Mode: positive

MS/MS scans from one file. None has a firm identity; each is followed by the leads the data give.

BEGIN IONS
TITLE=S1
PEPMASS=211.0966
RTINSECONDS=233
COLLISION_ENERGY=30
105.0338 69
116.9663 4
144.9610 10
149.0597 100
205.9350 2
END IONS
Likely 2-(2-Hydroxyethoxy)ethyl benzoate, O=C(OCCOCCO)c1ccccc1 (C11H14O4, [M+H]+). Class: Benzene and substituted derivatives. Confidence 0.81.
Structure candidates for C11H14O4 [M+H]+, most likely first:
  2-(2-Hydroxyethoxy)ethyl benzoate, O=C(OCCOCCO)c1ccccc1 81%
  other 19%
Annotated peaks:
  149.0597 C9H9O2+ (C2H6O2 lost)
  105.0338 C7H5O+ benzoyl

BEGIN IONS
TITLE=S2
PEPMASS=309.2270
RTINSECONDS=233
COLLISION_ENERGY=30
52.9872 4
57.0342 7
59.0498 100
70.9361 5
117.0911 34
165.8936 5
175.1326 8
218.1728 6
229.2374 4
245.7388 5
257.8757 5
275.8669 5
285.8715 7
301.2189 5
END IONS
Tentative composition C15H33O6+. The call may need more than this one scan. Confidence 0.60.
Annotated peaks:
  175.1326 C9H19O3+
  117.0911 C6H13O2+
  59.0498 C3H7O+
  57.0342 C3H5O+

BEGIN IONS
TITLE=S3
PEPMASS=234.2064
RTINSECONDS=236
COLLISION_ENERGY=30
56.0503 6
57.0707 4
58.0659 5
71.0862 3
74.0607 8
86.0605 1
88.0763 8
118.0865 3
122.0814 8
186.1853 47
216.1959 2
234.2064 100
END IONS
[M+H]+ of C12H27NO3; best candidate, uncertain: N,N-bis(2-hydroxyethyl)octan-1-amine oxide, CCCCCCCC[N+]([O-])(CCO)CCO. Class: Organonitrogen compounds. Confidence 0.53.
Structure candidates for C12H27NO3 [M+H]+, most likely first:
  N,N-bis(2-hydroxyethyl)octan-1-amine oxide, CCCCCCCC[N+]([O-])(CCO)CCO 53%
  CCCCC(CC)C[N+]([O-])(CCO)CCO (in silico) 3%
  other 44%
Annotated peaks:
  234.2064 C12H28NO3+ (precursor)
  216.1959 C12H26NO2+ (H2O lost)
  186.1853 C11H24NO+ (CH4O2 lost)
  122.0814 C4H12NO3+
  118.0865 C5H12NO2+
  88.0763 C4H10NO+
  74.0607 C3H8NO+
  71.0862 C5H11+
  58.0659 C3H8N+
  57.0707 C4H9+
  56.0503 C3H6N+

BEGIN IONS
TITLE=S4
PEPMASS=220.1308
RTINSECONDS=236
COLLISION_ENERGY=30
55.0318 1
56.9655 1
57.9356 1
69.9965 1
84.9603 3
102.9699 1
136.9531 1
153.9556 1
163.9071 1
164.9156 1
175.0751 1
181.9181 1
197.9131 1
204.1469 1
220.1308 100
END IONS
Tentative composition C11H19NNaO2+. This ion alone may not settle the call.

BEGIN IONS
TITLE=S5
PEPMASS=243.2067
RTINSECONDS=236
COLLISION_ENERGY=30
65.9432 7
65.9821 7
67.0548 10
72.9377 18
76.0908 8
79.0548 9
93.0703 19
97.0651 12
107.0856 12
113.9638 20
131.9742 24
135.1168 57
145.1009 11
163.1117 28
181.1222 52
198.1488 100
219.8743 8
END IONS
Precursor loses C2H7N to 198.1488. Small ions: 135.1168 C10H15+, 107.0856 C8H11+, 97.0651 C6H9O+, 67.0548 C5H7+.

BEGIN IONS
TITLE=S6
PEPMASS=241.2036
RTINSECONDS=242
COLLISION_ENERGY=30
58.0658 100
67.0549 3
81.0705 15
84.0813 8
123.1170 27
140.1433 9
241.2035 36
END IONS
Small ions: 84.0813 C5H10N+.

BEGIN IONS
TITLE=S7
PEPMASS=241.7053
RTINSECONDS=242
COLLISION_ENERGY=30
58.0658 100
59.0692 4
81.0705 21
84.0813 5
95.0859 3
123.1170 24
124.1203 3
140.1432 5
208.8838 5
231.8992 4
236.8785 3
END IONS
Not annotated.

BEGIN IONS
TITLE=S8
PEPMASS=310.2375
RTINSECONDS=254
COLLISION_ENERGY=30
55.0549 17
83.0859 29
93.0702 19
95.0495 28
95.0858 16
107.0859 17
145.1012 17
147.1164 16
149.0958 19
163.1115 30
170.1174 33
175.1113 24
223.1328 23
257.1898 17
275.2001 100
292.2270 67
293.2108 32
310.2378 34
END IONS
Ion formula C18H32NO3+; adduct and structure open. Confidence 1.00.
Annotated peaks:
  310.2378 C18H32NO3+ (precursor)
  257.1898 C18H25O+ (2 H2O + NH3 lost)
  223.1328 C13H19O3+ (C5H13N lost)
  170.1174 C9H16NO2+
  163.1115 C11H15O+
  149.0958 C10H13O+
  147.1164 C11H15+
  145.1012 C11H13+
  107.0859 C8H11+
  95.0858 C7H11+
  95.0495 C6H7O+
  93.0702 C7H9+
  83.0859 C6H11+
  55.0549 C4H7+

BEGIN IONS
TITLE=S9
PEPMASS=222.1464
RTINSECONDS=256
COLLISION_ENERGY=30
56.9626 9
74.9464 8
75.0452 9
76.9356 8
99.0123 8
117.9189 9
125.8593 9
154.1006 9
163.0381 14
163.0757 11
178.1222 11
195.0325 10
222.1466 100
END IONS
Ion formula C11H21NNaO2+; adduct and structure open. This ion alone may not settle the call.

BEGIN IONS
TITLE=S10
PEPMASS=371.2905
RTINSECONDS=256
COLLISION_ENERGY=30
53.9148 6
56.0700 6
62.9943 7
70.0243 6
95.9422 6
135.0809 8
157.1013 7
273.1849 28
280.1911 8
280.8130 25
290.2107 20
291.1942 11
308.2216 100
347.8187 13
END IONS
Small ions: 157.1013 C12H13+, 135.0809 C9H11O+.

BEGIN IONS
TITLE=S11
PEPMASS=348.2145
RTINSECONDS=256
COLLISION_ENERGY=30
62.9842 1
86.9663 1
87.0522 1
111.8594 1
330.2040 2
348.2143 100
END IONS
Tentative composition C18H31NNaO4+. Confidence 0.59.
Annotated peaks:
  348.2143 C18H31NNaO4+ (precursor)
  330.2040 C18H29NNaO3+ (H2O lost)
  62.9842 C2NaO+

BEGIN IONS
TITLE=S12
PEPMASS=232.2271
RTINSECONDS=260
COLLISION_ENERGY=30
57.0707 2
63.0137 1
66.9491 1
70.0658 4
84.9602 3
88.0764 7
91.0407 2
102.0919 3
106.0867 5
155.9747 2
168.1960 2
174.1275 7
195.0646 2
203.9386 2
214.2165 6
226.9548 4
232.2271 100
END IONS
Ion formula C13H30NO2+; adduct and structure open. Confidence 1.00.
Annotated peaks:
  232.2271 C13H30NO2+ (precursor)
  214.2165 C13H28NO+ (H2O lost)
  57.0707 C4H9+

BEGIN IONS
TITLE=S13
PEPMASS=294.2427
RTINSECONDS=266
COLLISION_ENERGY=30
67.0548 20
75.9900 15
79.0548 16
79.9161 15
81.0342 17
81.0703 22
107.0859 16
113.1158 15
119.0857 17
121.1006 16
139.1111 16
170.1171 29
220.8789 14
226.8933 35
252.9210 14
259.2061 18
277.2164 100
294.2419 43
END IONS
C18H32NO2+; most likely C18H31NO2 as [M+H]+. No structure assigned. Confidence 0.77.
Annotated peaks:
  294.2419 C18H32NO2+ (precursor)
  277.2164 C18H29O2+ (NH3 lost)
  259.2061 C18H27O+ (H2O + NH3 lost)
  170.1171 C9H16NO2+
  121.1006 C9H13+
  119.0857 C9H11+
  107.0859 C8H11+
  81.0703 C6H9+
  81.0342 C5H5O+
  79.0548 C6H7+
  67.0548 C5H7+

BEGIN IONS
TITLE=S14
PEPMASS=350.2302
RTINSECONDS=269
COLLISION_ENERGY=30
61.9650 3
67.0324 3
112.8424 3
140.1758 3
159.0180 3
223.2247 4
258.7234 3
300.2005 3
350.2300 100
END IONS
Tentative composition C18H33NNaO4+. This ion alone may not settle the call.

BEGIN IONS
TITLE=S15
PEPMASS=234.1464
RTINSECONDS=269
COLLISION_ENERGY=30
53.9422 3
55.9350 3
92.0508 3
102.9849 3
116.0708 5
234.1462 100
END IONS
Ion formula C12H21NNaO2+; adduct and structure open. This ion alone may not settle the call.

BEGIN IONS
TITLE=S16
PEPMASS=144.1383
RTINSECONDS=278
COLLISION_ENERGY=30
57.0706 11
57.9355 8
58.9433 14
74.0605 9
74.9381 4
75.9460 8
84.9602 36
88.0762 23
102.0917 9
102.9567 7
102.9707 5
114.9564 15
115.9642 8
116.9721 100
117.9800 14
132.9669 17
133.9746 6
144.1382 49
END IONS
Ion formula C8H18NO+; adduct and structure open. Much of the strong signal is not assigned to this ion.

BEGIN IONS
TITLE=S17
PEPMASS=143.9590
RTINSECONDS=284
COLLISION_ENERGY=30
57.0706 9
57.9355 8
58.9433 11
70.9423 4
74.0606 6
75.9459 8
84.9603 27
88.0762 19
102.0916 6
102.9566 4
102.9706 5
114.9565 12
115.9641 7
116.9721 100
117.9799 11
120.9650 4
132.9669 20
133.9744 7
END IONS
Reads as inorganic or metal-containing ion. Confidence 0.80.

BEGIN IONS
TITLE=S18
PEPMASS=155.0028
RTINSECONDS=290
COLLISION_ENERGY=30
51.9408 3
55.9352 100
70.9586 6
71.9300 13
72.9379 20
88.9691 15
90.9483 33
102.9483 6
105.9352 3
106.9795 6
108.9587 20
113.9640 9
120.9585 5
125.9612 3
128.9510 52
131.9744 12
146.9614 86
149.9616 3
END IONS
Reads as inorganic or metal-containing ion. Confidence 0.80.

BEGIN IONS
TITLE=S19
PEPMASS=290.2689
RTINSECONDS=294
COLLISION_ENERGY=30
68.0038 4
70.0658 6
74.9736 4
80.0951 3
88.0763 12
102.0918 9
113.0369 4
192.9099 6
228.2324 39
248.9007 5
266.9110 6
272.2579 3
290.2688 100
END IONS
Tentative composition C16H36NO3+. The call may need more than this one scan. Confidence 0.80.
Structure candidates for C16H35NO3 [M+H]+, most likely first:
  1-[bis(2-hydroxyethyl)amino]dodecan-2-ol, CCCCCCCCCCC(O)CN(CCO)CCO 30%
  other 70%
Annotated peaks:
  290.2688 C16H36NO3+ (precursor)
  228.2324 C14H30NO+ (C2H6O2 lost)
  102.0918 C5H12NO+
  88.0763 C4H10NO+
  70.0658 C4H8N+

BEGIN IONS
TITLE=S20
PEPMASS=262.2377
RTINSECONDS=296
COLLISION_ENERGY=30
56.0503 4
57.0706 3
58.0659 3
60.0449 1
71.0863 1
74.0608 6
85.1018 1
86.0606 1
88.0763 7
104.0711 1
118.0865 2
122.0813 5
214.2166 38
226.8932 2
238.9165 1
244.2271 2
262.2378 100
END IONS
Tentatively N,N-bis(2-hydroxyethyl)decan-1-amine oxide, CCCCCCCCCC[N+]([O-])(CCO)CCO or a related isomer (C14H31NO3, [M+H]+). Confidence 0.64.
Structure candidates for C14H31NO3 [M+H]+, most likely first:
  N,N-bis(2-hydroxyethyl)decan-1-amine oxide, CCCCCCCCCC[N+]([O-])(CCO)CCO 64%
  other 36%
Annotated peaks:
  262.2378 C14H32NO3+ (precursor)
  244.2271 C14H30NO2+ (H2O lost)
  214.2166 C13H28NO+ (CH4O2 lost)
  122.0813 C4H12NO3+
  118.0865 C5H12NO2+
  88.0763 C4H10NO+
  74.0608 C3H8NO+
  58.0659 C3H8N+
  57.0706 C4H9+
  56.0503 C3H6N+

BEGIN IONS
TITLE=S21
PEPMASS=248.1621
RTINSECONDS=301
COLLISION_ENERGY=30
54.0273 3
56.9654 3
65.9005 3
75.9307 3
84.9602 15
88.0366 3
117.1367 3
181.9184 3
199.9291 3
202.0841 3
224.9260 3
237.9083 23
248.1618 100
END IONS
Ion formula C13H23NNaO2+; adduct and structure open. This ion alone may not settle the call.

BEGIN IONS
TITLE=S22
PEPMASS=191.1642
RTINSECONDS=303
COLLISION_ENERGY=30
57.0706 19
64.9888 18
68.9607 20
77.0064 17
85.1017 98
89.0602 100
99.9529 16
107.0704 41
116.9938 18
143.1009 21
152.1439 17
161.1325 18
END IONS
C10H23O3+; most likely C10H22O3 as [M+H]+. No structure assigned. The call may need more than this one scan. Confidence 0.70.
Structure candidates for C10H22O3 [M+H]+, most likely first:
  2-[2-(Hexyloxy)ethoxy]ethanol, CCCCCCOCCOCCO 37%
  other 63%
Annotated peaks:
  107.0704 C4H11O3+ (C6H12 lost)
  89.0602 C4H9O2+
  85.1017 C6H13+
  57.0706 C4H9+

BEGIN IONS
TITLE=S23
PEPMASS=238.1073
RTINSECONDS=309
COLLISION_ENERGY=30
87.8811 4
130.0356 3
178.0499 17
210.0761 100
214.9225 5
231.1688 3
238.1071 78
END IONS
Tentative composition C12H16NO4+. Confidence 0.73.
Annotated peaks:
  238.1071 C12H16NO4+ (precursor)
  210.0761 C10H12NO4+ (C2H4 lost)
  178.0499 C9H8NO3+ (C3H8O lost)

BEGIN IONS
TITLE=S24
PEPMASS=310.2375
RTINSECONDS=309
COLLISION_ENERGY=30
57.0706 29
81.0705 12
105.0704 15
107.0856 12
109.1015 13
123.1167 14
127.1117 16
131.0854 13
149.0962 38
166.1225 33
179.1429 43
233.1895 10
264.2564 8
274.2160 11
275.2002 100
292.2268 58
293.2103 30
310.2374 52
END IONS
Ion formula C18H32NO3+; adduct and structure open. Confidence 0.97.
Annotated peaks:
  310.2374 C18H32NO3+ (precursor)
  179.1429 C12H19O+
  166.1225 C10H16NO+
  149.0962 C10H13O+
  131.0854 C10H11+
  127.1117 C8H15O+
  123.1167 C9H15+
  109.1015 C8H13+
  107.0856 C8H11+
  105.0704 C8H9+
  81.0705 C6H9+
  57.0706 C4H9+

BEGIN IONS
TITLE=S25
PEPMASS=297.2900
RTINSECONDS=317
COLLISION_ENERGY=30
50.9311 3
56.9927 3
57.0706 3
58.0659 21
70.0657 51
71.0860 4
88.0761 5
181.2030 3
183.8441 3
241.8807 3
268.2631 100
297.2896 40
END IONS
Ion formula C18H37N2O+; adduct and structure open.
